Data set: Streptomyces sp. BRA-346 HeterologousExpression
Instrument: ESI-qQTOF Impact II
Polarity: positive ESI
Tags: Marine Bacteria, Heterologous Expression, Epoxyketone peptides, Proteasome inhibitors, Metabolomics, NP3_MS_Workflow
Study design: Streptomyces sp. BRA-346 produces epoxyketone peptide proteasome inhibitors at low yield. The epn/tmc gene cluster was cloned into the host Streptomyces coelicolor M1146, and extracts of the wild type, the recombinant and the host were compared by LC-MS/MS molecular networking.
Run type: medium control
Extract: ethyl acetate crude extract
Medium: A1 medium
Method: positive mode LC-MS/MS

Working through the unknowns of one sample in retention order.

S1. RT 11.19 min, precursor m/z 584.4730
45.0346:28[C2H5O+] 71.0863:25[C5H11+] 85.1016:50[C6H13+] 89.0603:411[C4H9O2+] 133.0866:205[C6H13O3+] 177.1127:110[C8H17O4+] 221.1372:36 285.2787:94 329.3041:51 371.2281:134[C16H35O9+] 567.4467:610[C30H63O9+ (NH3 lost)] 568.4498:146 584.4735:999[C30H66NO9+ precursor]
Result: [M+NH4]+ of C30H62O9; a weak lead is CCCCCCCCCCCCCCOCCOCCOCCOCCOCCOCCOCCOCCO or something close to it. Confidence 0.61.
Structure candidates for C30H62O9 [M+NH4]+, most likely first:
- 61% CCCCCCCCCCCCCCOCCOCCOCCOCCOCCOCCOCCOCCO
- 39% other

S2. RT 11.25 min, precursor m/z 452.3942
45.0345:43[C2H5O+] 85.1015:58[C6H13+] 89.0601:547 133.0862:559 151.0975:49[C6H15O4+] 177.1118:173 197.2262:47[C14H29+] 239.1490:611[C10H23O6+] 240.1515:55 285.2781:78 435.3677:999 436.3713:209
Result: Composition C24H54NO6+; not identified further. Confidence 0.99.

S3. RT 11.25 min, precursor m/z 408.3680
45.0343:47[C2H5O+] 57.0702:44[C4H9+] 71.0858:57[C5H11+] 85.1014:71[C6H13+] 89.0596:686 107.0707:72[C4H11O3+] 133.0861:597 151.0961:99[C6H15O4+] 177.1127:162 195.1226:999[C8H19O5+] 196.1253:51 197.2262:51 391.3412:899 392.3458:155
Result: [M+NH4]+ of C22H46O5; a weak lead is 2-[2-[2-(2-tetradecoxyethoxy)ethoxy]ethoxy]ethanol, CCCCCCCCCCCCCCOCCOCCOCCOCCO or something close to it. Confidence 0.68.
Structure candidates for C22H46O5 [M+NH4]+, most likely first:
- 68% 2-[2-[2-(2-tetradecoxyethoxy)ethoxy]ethoxy]ethanol, CCCCCCCCCCCCCCOCCOCCOCCOCCO
- 32% other

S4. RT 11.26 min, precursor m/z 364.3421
45.0346:58[C2H5O+] 71.0862:57[C5H11+] 85.1017:66[C6H13+] 89.0600:571 107.0716:49[C4H11O3+] 133.0860:236 151.0969:999[C6H15O4+] 152.1006:43 347.3152:95
Result: [M+NH4]+ of C20H42O4; a weak lead is 2-[2-(2-tetradecoxyethoxy)ethoxy]ethanol, CCCCCCCCCCCCCCOCCOCCOCCO or something close to it. Likely class: Organooxygen compounds. Confidence 0.60.
Structure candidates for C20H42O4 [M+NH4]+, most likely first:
- 60% 2-[2-(2-tetradecoxyethoxy)ethoxy]ethanol, CCCCCCCCCCCCCCOCCOCCOCCO
- 40% other

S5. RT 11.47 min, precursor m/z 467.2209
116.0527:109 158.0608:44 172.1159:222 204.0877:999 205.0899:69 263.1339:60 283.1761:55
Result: Formula candidates: C23H35N2O6S+ 0.23.

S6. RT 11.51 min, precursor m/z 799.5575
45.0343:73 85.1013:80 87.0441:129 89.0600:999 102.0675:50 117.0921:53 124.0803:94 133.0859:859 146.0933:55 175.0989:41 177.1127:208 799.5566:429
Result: Small ions: 117.0921 C6H13O2+, 89.0600 C4H9O2+, 87.0441 C4H7O2+, 85.1013 C6H13+, 45.0343 C2H5O+. Commonly read as 89.0600 (polyethylene glycol unit), though other structures fit.

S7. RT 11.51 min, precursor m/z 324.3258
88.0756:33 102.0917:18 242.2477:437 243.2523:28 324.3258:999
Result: Composition C21H42NO+; not identified further.

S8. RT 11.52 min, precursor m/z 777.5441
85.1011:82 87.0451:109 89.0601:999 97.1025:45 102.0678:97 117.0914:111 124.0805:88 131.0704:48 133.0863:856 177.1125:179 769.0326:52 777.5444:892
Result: Small ions: 133.0863 C6H13O3+, 117.0914 C6H13O2+, 89.0601 C4H9O2+, 87.0451 C4H7O2+, 85.1011 C6H13+. Commonly read as 133.0863 (polyethylene glycol unit), 89.0601 (polyethylene glycol unit), though other structures fit.

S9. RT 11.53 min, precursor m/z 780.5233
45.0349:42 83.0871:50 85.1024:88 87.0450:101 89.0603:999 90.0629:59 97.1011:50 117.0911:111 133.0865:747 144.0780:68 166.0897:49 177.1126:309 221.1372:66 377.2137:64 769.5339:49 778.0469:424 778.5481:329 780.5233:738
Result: Small ions: 133.0865 C6H13O3+, 97.1011 C7H13+, 89.0603 C4H9O2+, 87.0450 C4H7O2+. Commonly read as 133.0865 (polyethylene glycol unit), 89.0603 (polyethylene glycol unit), though other structures fit.

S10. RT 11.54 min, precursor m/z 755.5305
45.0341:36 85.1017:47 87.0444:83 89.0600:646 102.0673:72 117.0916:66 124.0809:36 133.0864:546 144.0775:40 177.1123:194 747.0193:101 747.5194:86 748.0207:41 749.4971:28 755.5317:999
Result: Small ions: 144.0775 C5H10N3O2+, 133.0864 C6H13O3+, 117.0916 C6H13O2+, 89.0600 C4H9O2+, 87.0444 C4H7O2+, 85.1017 C6H13+, 45.0341 C2H5O+. Commonly read as 133.0864 (polyethylene glycol unit), 89.0600 (polyethylene glycol unit), though other structures fit.

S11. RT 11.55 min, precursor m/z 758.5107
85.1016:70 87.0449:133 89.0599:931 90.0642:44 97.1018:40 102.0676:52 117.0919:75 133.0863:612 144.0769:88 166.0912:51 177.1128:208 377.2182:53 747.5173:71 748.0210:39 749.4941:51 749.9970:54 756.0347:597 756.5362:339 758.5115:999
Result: Small ions: 144.0769 C5H10N3O2+, 133.0863 C6H13O3+, 117.0919 C6H13O2+, 89.0599 C4H9O2+, 87.0449 C4H7O2+, 85.1016 C6H13+. Commonly read as 133.0863 (polyethylene glycol unit), 89.0599 (polyethylene glycol unit), though other structures fit.

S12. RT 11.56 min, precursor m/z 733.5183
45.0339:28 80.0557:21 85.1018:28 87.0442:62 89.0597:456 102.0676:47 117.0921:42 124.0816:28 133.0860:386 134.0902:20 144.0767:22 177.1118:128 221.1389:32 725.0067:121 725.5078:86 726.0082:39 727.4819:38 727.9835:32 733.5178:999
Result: Small ions: 117.0921 C6H13O2+, 89.0597 C4H9O2+, 87.0442 C4H7O2+, 85.1018 C6H13+, 45.0339 C2H5O+. Commonly read as 89.0597 (polyethylene glycol unit), though other structures fit.

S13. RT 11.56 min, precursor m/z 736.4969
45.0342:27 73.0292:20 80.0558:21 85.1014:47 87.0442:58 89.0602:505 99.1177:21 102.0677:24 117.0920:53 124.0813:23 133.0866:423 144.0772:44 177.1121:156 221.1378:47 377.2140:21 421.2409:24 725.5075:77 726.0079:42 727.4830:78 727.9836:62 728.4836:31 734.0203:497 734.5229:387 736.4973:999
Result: Small ions: 144.0772 C5H10N3O2+, 133.0866 C6H13O3+, 117.0920 C6H13O2+, 89.0602 C4H9O2+, 87.0442 C4H7O2+, 85.1014 C6H13+, 45.0342 C2H5O+. Commonly read as 133.0866 (polyethylene glycol unit), 89.0602 (polyethylene glycol unit), though other structures fit.

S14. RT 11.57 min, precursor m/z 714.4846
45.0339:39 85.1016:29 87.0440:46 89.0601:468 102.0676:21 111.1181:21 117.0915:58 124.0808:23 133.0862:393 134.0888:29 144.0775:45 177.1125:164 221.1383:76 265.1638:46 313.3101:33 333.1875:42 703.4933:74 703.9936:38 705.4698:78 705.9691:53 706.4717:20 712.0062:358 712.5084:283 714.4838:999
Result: Small ions: 144.0775 C5H10N3O2+, 117.0915 C6H13O2+, 89.0601 C4H9O2+, 87.0440 C4H7O2+, 85.1016 C6H13+, 45.0339 C2H5O+. Commonly read as 89.0601 (polyethylene glycol unit), though other structures fit.

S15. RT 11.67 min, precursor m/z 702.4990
45.0343:53[C2H5O+] 80.0540:46 83.0861:143[C6H11+] 87.0446:137[C4H7O2+] 89.0599:999[C4H9O2+] 95.0856:99[C7H11+] 97.1015:185[C7H13+] 102.0673:82 109.1018:51[C8H13+] 111.1176:57[C8H15+] 117.0920:128[C6H13O2+] 124.0815:56 133.0865:712[C6H13O3+] 144.0767:50 177.1126:212[C8H17O4+] 221.1409:68 693.9866:151 694.4885:157 694.9873:44 696.4617:86 696.9625:49 702.4991:939[C34H72NO13+ precursor]
Result: Likely formula C34H68O13 ([M+NH4]+, ion C34H72NO13+). Confidence 0.75.
Structure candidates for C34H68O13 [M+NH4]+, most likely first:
- 9% CCCCCCCCCCOCCOCCOCCOCCOCCOCCOCCOCCOCCOCCOCCC(=O)OC
- 7% CCCCCCCCCCOCCOCCOCCOCCOCCOCCOCCOCCOCCOCCOCCOC(C)=O
- 6% CCCCCCCCCCCC(=O)OCCOCCOCCOCCOCCOCCOCCOCCOCCOCCOCCO
- 78% other
